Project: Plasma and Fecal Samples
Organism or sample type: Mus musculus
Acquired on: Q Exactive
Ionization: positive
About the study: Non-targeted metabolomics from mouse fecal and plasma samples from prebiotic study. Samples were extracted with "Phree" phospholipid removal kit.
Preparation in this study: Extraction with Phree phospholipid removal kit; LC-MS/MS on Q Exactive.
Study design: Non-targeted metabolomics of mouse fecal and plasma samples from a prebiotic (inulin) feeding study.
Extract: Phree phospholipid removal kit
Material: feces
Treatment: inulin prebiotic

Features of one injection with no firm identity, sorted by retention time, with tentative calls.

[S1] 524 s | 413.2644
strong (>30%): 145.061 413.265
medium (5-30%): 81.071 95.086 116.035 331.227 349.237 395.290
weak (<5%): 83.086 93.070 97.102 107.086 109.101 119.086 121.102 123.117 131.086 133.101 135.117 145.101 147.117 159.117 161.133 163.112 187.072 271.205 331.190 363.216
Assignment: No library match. Formula candidates: C21H37N2O6+ (score 0.56, explains 93%). The first would be C21H36N2O6 as [M+H]+. Under C21H37N2O6+: assigned ions: 331.190 C20H27O4+, 271.205 C19H27O+, 187.072 C7H11N2O4+, 163.112 C11H15O+, 161.133 C12H17+, 159.117 C12H15+, 147.117 C11H15+, 145.101 C11H13+, 145.061 C5H9N2O3+, 135.117 C10H15+, 133.101 C10H13+, 131.086 C10H11+, 121.102 C9H13+, 119.086 C9H11+, 116.035 C4H6NO3+, 109.101 C8H13+, 107.086 C8H11+, 97.102 C7H13+, 95.086 C7H11+, 93.070 C7H9+, 83.086 C6H11+, 81.071 C6H9+.

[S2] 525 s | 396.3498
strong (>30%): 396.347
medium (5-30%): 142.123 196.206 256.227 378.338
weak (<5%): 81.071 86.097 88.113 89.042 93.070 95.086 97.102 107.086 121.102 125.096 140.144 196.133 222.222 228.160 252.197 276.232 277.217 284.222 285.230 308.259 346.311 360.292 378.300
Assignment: Ion formula probably C24H46NO3+. Confidence 0.79.
Fragment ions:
  81.071 C6H9+
  86.097 C5H12N+
  88.113 C5H14N+
  93.070 C7H9+
  95.086 C7H11+
  97.102 C7H13+
  107.086 C8H11+
  121.102 C9H13+
  125.096 C8H13O+
  140.144 C9H18N+
  142.123 C8H16NO+
  196.133 C11H18NO2+
  196.206 C13H26N+
  222.222 C15H28N+ (loss of C9H18O3)
  228.160 C12H22NO3+ (loss of C12H24)
  252.197 C15H26NO2+ (loss of C9H20O)
  256.227 C15H30NO2+ (loss of C9H16O)
  284.222 C16H30NO3+ (loss of C8H16)
  308.259 C19H34NO2+ (loss of C5H12O)
  346.311 C23H40NO+ (loss of CH6O2)
  378.338 C24H44NO2+ (loss of H2O)
  396.347 precursor

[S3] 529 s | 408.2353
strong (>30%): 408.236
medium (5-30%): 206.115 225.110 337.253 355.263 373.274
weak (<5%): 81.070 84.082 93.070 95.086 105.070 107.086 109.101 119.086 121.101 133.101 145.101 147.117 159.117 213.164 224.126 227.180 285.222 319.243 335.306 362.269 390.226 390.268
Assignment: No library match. Formula: undetermined. Low-mass fragments fit 159.117 C12H15+, 147.117 C11H15+, 145.101 C11H13+, 133.101 C10H13+, 121.101 C9H13+, 119.086 C9H11+, 109.101 C8H13+, 107.086 C8H11+, 105.070 C8H9+, 95.086 C7H11+, 93.070 C7H9+, 84.082 C5H10N+, 81.070 C6H9+.

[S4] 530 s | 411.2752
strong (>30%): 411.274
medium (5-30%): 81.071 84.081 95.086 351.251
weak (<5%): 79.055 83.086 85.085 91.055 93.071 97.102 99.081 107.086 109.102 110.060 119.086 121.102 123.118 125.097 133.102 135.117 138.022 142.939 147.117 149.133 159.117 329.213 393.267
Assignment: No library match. Formula: undetermined. Low-mass fragments fit 159.117 C12H15+, 149.133 C11H17+, 147.117 C11H15+, 135.117 C10H15+, 133.102 C10H13+, 125.097 C8H13O+, 123.118 C9H15+, 121.102 C9H13+, 119.086 C9H11+, 110.060 C6H8NO+, 109.102 C8H13+, 107.086 C8H11+, 99.081 C6H11O+, 97.102 C7H13+, 95.086 C7H11+, 93.071 C7H9+, 91.055 C7H7+, 84.081 C5H10N+, 83.086 C6H11+, 81.071 C6H9+, 79.055 C6H7+. Often a marker: 84.081 (lysine or pipecolate immonium); isomers are possible.

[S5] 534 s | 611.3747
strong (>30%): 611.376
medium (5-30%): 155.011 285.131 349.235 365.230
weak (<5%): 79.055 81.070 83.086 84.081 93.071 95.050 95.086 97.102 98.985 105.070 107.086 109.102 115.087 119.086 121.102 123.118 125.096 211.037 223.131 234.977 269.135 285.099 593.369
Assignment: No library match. Formula: undetermined. Low-mass fragments fit 123.118 C9H15+, 121.102 C9H13+, 119.086 C9H11+, 115.087 C5H11N2O+, 109.102 C8H13+, 107.086 C8H11+, 105.070 C8H9+, 97.102 C7H13+, 95.086 C7H11+, 95.050 C6H7O+, 93.071 C7H9+, 84.081 C5H10N+, 83.086 C6H11+, 81.070 C6H9+, 79.055 C6H7+.

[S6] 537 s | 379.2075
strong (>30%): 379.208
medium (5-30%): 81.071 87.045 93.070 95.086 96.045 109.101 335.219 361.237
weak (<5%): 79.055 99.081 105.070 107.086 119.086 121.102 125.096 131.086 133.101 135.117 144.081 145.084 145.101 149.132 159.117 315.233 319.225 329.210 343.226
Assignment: Ion formula probably C19H32NaO6+. Another ion of the same compound would help confirm this. Confidence 0.56.
Fragment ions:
  79.055 C6H7+
  81.071 C6H9+
  87.045 C4H7O2+
  93.070 C7H9+
  95.086 C7H11+
  99.081 C6H11O+
  105.070 C8H9+
  107.086 C8H11+
  109.101 C8H13+
  119.086 C9H11+
  121.102 C9H13+
  125.096 C8H13O+
  131.086 C10H11+
  133.101 C10H13+
  135.117 C10H15+
  145.101 C11H13+
  149.132 C11H17+
  159.117 C12H15+
  335.219 C18H32NaO4+ (loss of CO2)
  379.208 precursor

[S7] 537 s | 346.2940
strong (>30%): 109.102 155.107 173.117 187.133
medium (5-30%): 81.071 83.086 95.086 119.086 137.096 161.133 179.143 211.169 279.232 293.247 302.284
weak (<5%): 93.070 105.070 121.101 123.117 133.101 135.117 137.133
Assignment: Tentatively the lipid FA 19:1;O2 (C19H36O4, [M+NH4]+). Confidence 0.56.
Fragment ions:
  81.071 C6H9+
  83.086 C6H11+
  95.086 C7H11+
  109.102 C8H13+
  119.086 C9H11+
  121.101 C9H13+
  135.117 C10H15+
  137.096 C9H13O+
  137.133 C10H17+
  155.107 C9H15O2+ (loss of C10H25NO2)
  161.133 C12H17+ (loss of C7H23NO4)
  173.117 C9H17O3+ (loss of C10H23NO)
  179.143 C12H19O+ (loss of C7H21NO3)
  187.133 C10H19O3+ (loss of C9H21NO)
  279.232 C18H31O2+ (loss of CH9NO2)
  293.247 C19H33O2+ (loss of 2 H2O + NH3)

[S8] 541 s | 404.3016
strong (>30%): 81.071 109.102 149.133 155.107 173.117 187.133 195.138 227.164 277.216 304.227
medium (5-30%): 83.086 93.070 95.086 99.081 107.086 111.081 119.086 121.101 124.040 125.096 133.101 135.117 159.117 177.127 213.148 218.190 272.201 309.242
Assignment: Ion formula probably C21H42NO6+. Another ion of the same compound would help confirm this. Confidence 0.68.
Fragment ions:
  81.071 C6H9+
  83.086 C6H11+
  93.070 C7H9+
  95.086 C7H11+
  99.081 C6H11O+
  107.086 C8H11+
  109.102 C8H13+
  111.081 C7H11O+
  119.086 C9H11+
  121.101 C9H13+
  124.040 C6H6NO2+
  125.096 C8H13O+
  133.101 C10H13+
  135.117 C10H15+
  149.133 C11H17+
  155.107 C9H15O2+
  159.117 C12H15+
  173.117 C9H17O3+
  177.127 C12H17O+
  187.133 C10H19O3+
  195.138 C12H19O2+
  213.148 C12H21O3+ (loss of C9H21NO3)
  218.190 C15H24N+ (loss of C6H18O6)
  227.164 C13H23O3+ (loss of C8H19NO3)
  272.201 C18H26NO+ (loss of C3H16O5)
  277.216 C18H29O2+ (loss of C3H13NO4)
  304.227 C19H30NO2+ (loss of C2H12O4)
  309.242 C19H33O3+ (loss of C2H9NO3)

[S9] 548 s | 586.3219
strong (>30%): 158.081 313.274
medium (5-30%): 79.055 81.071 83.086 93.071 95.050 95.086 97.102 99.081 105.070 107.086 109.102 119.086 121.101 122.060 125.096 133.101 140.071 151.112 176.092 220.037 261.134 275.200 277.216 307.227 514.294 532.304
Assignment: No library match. Formula: undetermined. Low-mass fragments fit 133.101 C10H13+, 125.096 C8H13O+, 122.060 C7H8NO+, 121.101 C9H13+, 119.086 C9H11+, 109.102 C8H13+, 107.086 C8H11+, 105.070 C8H9+, 99.081 C6H11O+, 97.102 C7H13+, 95.086 C7H11+, 95.050 C6H7O+, 93.071 C7H9+, 83.086 C6H11+, 81.071 C6H9+, 79.055 C6H7+.

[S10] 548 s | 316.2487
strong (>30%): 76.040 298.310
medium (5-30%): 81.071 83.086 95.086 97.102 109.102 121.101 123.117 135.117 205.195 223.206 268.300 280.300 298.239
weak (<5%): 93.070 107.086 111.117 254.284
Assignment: The ion is C17H34NO4+.

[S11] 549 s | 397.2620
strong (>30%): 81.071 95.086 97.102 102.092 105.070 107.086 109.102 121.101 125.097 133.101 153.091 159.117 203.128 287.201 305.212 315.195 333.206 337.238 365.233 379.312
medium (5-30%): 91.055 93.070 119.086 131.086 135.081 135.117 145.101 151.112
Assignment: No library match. Formula: undetermined. Low-mass fragments fit 159.117 C12H15+, 145.101 C11H13+, 135.117 C10H15+, 135.081 C9H11O+, 133.101 C10H13+, 131.086 C10H11+, 125.097 C8H13O+, 121.101 C9H13+, 119.086 C9H11+, 109.102 C8H13+, 107.086 C8H11+, 105.070 C8H9+, 102.092 C5H12NO+, 97.102 C7H13+, 95.086 C7H11+, 93.070 C7H9+, 91.055 C7H7+, 81.071 C6H9+. Often a marker: 91.055 (benzyl or tropylium); isomers are possible.

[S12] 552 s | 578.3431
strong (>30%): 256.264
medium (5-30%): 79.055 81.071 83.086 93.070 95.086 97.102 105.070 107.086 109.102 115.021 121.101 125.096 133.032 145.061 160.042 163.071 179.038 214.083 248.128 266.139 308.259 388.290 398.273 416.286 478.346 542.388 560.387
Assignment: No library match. Formula: undetermined. Low-mass fragments fit 145.061 C5H9N2O3+, 125.096 C8H13O+, 121.101 C9H13+, 109.102 C8H13+, 107.086 C8H11+, 105.070 C8H9+, 97.102 C7H13+, 95.086 C7H11+, 93.070 C7H9+, 83.086 C6H11+, 81.071 C6H9+, 79.055 C6H7+.

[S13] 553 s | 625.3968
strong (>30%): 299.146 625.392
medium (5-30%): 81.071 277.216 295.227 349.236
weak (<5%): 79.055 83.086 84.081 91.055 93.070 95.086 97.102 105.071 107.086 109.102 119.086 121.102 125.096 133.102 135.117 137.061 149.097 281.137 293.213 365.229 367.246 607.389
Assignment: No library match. Formula: undetermined. Low-mass fragments fit 149.097 C10H13O+, 137.061 C8H9O2+, 135.117 C10H15+, 133.102 C10H13+, 125.096 C8H13O+, 121.102 C9H13+, 119.086 C9H11+, 109.102 C8H13+, 107.086 C8H11+, 105.071 C8H9+, 97.102 C7H13+, 95.086 C7H11+, 93.070 C7H9+, 91.055 C7H7+, 84.081 C5H10N+, 83.086 C6H11+, 81.071 C6H9+, 79.055 C6H7+.

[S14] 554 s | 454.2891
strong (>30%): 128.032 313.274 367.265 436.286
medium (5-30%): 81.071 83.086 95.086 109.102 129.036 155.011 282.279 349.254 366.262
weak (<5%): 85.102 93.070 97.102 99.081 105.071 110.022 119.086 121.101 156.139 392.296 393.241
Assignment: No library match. Formula: undetermined. Low-mass fragments fit 109.102 C8H13+, 95.086 C7H11+, 83.086 C6H11+, 81.071 C6H9+.

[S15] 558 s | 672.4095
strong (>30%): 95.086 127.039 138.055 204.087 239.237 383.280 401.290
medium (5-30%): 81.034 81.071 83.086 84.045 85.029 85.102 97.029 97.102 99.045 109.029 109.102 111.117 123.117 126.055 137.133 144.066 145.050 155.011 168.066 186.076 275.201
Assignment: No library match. Formula candidates: C38H58NO9+ (score 0.29, explains 100%); C31H63NO12P+ (score 0.22, explains 100%). Low-mass fragments fit 144.066 C6H10NO3+, 137.133 C10H17+, 127.039 C6H7O3+, 126.055 C6H8NO2+, 123.117 C9H15+, 111.117 C8H15+, 109.102 C8H13+, 109.029 C6H5O2+, 99.045 C5H7O2+, 97.102 C7H13+, 97.029 C5H5O2+, 95.086 C7H11+, 85.102 C6H13+, 85.029 C4H5O2+, 84.045 C4H6NO+, 83.086 C6H11+, 81.071 C6H9+, 81.034 C5H5O+.
